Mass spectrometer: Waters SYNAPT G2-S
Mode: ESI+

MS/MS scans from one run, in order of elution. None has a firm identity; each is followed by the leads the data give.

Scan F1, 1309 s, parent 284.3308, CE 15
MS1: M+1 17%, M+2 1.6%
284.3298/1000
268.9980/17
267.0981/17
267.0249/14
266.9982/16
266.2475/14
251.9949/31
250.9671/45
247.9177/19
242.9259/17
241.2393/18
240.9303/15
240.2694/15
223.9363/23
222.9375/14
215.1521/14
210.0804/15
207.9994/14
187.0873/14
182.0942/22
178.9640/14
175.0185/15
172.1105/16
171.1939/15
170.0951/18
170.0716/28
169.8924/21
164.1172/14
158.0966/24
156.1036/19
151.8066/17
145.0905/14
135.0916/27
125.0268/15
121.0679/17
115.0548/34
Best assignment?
No annotation.

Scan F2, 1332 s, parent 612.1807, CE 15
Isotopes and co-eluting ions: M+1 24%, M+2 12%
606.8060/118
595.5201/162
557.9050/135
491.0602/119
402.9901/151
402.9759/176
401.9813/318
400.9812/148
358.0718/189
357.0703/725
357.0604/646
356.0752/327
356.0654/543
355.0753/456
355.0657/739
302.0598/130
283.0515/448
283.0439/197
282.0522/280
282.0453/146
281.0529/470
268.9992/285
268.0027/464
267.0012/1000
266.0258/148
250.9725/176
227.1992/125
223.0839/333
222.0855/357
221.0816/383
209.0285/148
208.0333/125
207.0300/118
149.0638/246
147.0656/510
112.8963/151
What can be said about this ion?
Reads as siloxane background ion. A better scan would help confirm this. (p = 0.93)

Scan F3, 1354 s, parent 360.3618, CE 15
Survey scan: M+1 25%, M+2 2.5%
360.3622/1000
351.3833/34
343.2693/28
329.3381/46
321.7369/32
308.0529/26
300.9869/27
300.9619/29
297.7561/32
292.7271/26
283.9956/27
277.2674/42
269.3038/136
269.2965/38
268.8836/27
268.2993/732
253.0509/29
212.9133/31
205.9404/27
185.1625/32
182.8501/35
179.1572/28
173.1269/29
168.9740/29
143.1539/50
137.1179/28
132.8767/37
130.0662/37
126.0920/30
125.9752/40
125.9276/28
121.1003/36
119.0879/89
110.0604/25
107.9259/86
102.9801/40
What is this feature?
The ion is C25H46N+.

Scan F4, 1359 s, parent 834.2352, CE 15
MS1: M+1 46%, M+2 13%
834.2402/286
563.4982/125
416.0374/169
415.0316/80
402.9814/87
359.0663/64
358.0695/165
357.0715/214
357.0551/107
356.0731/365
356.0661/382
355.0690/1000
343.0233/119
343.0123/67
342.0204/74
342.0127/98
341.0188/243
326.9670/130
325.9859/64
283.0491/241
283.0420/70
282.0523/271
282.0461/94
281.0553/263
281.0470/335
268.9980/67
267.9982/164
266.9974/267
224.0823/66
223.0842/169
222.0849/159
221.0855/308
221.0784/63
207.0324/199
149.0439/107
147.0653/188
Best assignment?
Reads as siloxane background ion. (p = 0.95)

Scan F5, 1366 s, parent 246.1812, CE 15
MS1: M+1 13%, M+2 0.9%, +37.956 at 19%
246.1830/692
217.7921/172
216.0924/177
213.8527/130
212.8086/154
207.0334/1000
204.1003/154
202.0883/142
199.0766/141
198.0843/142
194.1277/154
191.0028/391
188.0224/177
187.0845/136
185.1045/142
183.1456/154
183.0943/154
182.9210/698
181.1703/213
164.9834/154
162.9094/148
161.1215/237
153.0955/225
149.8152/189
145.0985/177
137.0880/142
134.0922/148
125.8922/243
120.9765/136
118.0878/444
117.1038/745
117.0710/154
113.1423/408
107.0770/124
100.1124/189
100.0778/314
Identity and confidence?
Low-mass fragments fit 100.1124 C6H14N+.

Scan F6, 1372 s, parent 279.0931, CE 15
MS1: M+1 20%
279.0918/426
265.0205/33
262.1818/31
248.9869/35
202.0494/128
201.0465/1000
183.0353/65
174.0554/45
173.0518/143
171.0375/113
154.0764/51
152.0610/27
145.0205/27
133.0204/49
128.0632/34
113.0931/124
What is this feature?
[M+H]+ of C18H15OP; best candidate, uncertain: Triphenylphosphine oxide, O=P(c1ccccc1)(c1ccccc1)c1ccccc1. A better scan would help confirm this. (p = 0.52).
Peak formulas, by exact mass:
201.0465 = C12H10OP+ (C6H6 lost)
279.0918 = precursor
Structure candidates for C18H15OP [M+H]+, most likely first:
Triphenylphosphine oxide, O=P(c1ccccc1)(c1ccccc1)c1ccccc1: 0.52
none of these: 0.48

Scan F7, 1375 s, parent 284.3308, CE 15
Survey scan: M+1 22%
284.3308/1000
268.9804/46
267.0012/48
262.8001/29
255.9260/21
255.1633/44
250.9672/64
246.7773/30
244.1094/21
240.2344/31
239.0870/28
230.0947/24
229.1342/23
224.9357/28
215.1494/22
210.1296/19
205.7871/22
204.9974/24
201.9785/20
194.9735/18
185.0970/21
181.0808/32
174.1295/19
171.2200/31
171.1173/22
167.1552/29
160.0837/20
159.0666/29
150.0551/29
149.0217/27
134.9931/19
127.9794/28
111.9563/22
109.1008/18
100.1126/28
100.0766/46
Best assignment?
Low-mass fragments fit 100.1126 C6H14N+.

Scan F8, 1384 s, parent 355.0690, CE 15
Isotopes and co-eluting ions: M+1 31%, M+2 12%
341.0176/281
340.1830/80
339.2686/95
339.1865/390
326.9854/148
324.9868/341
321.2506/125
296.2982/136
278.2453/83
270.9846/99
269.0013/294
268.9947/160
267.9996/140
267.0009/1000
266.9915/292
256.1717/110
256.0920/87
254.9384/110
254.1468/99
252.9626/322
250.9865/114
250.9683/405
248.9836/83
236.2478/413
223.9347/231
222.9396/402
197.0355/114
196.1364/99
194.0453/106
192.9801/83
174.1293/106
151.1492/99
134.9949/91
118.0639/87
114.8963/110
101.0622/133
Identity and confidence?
Low-mass fragments fit 151.1492 C11H19+.

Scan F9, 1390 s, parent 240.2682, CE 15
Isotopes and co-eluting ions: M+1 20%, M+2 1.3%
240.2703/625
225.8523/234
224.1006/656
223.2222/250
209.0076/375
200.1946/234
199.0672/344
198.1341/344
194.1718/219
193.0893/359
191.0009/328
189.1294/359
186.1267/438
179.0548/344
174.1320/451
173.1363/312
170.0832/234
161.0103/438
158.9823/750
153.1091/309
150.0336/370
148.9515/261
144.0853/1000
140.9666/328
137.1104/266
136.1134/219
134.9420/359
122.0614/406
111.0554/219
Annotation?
Tentative composition C16H34N+. Possibly formed in the source. Much of the strong signal is not assigned to this ion.

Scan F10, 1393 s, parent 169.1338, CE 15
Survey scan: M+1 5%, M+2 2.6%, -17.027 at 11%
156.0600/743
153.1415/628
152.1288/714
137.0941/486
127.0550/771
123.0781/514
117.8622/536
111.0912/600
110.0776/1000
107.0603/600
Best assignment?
The ion is C9H17N2O+. A better scan would help confirm this. Much of the strong signal is not assigned to this ion.

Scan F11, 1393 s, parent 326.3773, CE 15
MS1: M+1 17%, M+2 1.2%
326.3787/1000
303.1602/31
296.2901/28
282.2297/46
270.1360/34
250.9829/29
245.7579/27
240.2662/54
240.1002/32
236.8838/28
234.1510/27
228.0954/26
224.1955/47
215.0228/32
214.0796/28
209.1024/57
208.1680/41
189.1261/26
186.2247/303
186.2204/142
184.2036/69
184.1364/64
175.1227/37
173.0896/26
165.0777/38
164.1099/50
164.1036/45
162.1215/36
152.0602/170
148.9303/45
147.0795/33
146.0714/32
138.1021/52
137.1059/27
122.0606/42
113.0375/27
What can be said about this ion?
Tentative composition C22H48N+.

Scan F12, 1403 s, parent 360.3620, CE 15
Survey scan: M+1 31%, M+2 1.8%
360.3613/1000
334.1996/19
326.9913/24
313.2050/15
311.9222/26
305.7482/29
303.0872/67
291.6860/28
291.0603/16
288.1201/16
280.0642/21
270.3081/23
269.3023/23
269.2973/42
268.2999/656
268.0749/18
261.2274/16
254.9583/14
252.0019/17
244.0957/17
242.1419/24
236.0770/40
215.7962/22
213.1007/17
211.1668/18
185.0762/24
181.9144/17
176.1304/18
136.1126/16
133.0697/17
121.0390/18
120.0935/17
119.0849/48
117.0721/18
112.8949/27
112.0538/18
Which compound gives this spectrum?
Candidate ion formulas, none certain: C25H46N+, score 0.10.

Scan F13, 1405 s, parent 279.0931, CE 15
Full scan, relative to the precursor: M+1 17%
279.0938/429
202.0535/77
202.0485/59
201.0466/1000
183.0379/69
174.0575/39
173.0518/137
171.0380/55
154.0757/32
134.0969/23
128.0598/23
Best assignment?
[M+H]+ of C18H15OP; best candidate, uncertain: Triphenylphosphine oxide, O=P(c1ccccc1)(c1ccccc1)c1ccccc1. A better scan would help confirm this. (p = 0.69).
Peak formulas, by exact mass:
201.0466 = C12H10OP+ (C6H6 lost)
279.0938 = precursor
Structure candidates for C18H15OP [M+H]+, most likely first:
Triphenylphosphine oxide, O=P(c1ccccc1)(c1ccccc1)c1ccccc1: 0.69
none of these: 0.31

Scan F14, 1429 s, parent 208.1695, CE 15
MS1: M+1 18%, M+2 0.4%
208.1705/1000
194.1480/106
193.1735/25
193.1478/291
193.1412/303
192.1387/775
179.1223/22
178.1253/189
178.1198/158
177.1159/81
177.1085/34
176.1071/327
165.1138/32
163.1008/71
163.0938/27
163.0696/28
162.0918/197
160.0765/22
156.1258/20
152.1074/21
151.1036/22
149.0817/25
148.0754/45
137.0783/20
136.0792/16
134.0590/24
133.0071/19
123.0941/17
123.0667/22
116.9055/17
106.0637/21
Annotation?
Tentative composition C13H22NO+. This ion alone may not settle the call.

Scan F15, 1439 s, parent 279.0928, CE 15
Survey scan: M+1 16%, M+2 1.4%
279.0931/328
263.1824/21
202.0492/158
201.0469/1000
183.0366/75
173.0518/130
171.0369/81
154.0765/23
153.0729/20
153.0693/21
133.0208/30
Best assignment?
[M+H]+ of C18H15OP; best candidate, uncertain: Triphenylphosphine oxide, O=P(c1ccccc1)(c1ccccc1)c1ccccc1. A better scan would help confirm this. (p = 0.58).
Peak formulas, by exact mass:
201.0469 = C12H10OP+ (C6H6 lost)
279.0931 = precursor
Structure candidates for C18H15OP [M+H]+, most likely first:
Triphenylphosphine oxide, O=P(c1ccccc1)(c1ccccc1)c1ccccc1: 0.58
none of these: 0.42
